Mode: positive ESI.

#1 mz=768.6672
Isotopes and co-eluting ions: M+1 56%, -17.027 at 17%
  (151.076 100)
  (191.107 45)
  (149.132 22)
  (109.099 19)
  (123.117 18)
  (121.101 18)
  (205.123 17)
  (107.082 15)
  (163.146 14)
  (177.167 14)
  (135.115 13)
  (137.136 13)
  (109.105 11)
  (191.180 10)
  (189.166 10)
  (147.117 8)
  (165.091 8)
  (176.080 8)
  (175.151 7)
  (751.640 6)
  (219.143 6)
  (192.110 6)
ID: Ion formula probably C53H86NO2+. RT 7.1 min. Collision energy 20.
Candidates for C53H82O2 [M+NH4]+, with the chance of each: plastochromanol 8, CC(C)=CCCC(C)=CCCC(C)=CCCC(C)=CCCC(C)=CCCC(C)=CCCC(C)=CCCC(C)=CCCC1(C)CCc2cc(O)c(C)c(C)c2O1, p=0.25; plastoquinol-9, CC(C)=CCCC(C)=CCCC(C)=CCCC(C)=CCCC(C)=CCCC(C)=CCCC(C)=CCCC(C)=CCCC(C)=CCc1cc(O)c(C)c(C)c1O, p=0.22; none of these, p=0.53
Peak assignments: 751.640 C53H83O2+; 191.180 C14H23+; 191.107 C12H15O2+; 165.091 C10H13O2+; 151.076 C9H11O2+; 149.132 C11H17+; 147.117 C11H15+; 123.117 C9H15+

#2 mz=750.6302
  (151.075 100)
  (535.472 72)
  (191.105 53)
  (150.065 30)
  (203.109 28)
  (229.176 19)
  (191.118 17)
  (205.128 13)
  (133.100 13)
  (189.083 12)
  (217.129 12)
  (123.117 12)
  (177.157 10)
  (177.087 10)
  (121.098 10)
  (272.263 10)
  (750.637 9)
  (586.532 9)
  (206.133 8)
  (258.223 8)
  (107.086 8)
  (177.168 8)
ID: By mass alone: 123.117 C9H15+, 107.086 C8H11+. No formula scored well. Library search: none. RT 7.2 min. Collision energy 20.

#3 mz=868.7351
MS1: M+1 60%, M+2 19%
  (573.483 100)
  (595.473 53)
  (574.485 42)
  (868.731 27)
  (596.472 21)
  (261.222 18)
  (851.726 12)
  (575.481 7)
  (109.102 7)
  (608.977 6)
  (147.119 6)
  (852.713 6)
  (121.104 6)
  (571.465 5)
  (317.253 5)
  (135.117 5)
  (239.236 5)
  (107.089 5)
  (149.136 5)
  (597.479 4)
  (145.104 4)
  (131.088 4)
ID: The ion is C55H98NO6+. A better scan would help confirm this. RT 7.7 min. Collision energy 20.

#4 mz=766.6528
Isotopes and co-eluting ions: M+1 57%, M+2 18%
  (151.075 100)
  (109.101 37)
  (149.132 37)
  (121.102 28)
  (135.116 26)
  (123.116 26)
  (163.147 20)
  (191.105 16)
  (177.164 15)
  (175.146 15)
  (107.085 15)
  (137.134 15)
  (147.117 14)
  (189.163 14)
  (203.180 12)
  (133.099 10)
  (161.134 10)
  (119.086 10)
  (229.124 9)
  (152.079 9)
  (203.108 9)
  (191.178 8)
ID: C53H84NO2+; most likely C53H80O2 as [M+NH4]+. No structure assigned. RT 7.9 min. Collision energy 20.
Candidates for C53H80O2 [M+NH4]+, with the chance of each: Plastoquinone, CC(C)=CCCC(C)=CCCC(C)=CCCC(C)=CCCC(C)=CCCC(C)=CCCC(C)=CCCC(C)=CCCC(C)=CCC1=CC(=O)C(C)=C(C)C1=O, p=0.46; CC(C)=CCCC(C)=CCCC(C)=CCCC(C)=CCCC(C)=CCCC=C(C)CCC(C)=CCCC(C)=CCCC(C)=CCC1=CC(=O)C(C)=C(C)C1=O, p=0.04; none of these, p=0.50
Peak assignments: 203.180 C15H23+; 191.178 C14H23+; 189.163 C14H21+; 177.164 C13H21+; 151.075 C9H11O2+; 149.132 C11H17+; 147.117 C11H15+; 135.116 C10H15+; 123.116 C9H15+; 119.086 C9H11+; 109.101 C8H13+; 107.085 C8H11+

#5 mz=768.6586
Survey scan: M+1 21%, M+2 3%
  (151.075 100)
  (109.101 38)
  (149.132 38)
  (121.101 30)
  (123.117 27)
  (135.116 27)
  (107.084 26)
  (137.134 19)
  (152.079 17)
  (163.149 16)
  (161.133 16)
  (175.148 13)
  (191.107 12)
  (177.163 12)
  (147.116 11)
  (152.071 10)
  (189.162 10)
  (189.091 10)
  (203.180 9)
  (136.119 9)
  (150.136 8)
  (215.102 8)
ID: Ion formula probably C53H84NO2+. What was isolated is the M+2 isotope of that ion. RT 7.9 min. Collision energy 20.

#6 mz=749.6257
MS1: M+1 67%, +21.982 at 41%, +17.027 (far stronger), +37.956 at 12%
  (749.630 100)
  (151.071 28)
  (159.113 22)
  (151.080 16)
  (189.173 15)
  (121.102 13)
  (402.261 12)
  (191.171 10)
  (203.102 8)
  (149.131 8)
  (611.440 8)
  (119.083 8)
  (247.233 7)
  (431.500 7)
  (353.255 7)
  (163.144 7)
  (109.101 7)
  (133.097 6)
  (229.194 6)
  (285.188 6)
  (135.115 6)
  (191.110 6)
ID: By mass alone: 163.144 C7H19N2O2+, 133.097 C5H13N2O2+, 109.101 C8H13+. No formula scored well. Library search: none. RT 7.9 min. Collision energy 20.

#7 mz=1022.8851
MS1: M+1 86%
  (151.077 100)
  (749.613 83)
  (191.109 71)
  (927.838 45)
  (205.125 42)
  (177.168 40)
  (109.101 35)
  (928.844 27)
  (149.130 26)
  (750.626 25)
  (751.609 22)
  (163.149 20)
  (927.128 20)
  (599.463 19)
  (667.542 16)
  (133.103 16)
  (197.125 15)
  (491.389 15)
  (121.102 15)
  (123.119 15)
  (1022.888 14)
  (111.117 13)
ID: By mass alone: 111.117 C8H15+, 109.101 C8H13+. No formula scored well. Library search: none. RT 8.9 min. Collision energy 20.

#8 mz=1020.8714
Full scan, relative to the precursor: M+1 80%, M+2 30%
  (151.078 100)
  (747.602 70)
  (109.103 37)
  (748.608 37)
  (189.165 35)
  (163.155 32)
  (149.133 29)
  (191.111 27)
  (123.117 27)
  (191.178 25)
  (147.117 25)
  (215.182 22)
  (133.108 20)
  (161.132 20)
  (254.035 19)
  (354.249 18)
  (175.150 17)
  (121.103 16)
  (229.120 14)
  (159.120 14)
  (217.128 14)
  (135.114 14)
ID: By mass alone: 161.132 C12H17+, 149.133 C11H17+, 147.117 C11H15+, 123.117 C9H15+. No formula scored well. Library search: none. RT 9.7 min. Collision energy 20.

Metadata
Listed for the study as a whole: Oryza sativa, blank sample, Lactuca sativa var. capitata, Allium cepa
Acquired on: Waters Xevo G2 Q-Tof
Sample metadata: growth med: soil (promix and vermiculite); tissue: leaf, stem; organism: Sesamum indicum
Data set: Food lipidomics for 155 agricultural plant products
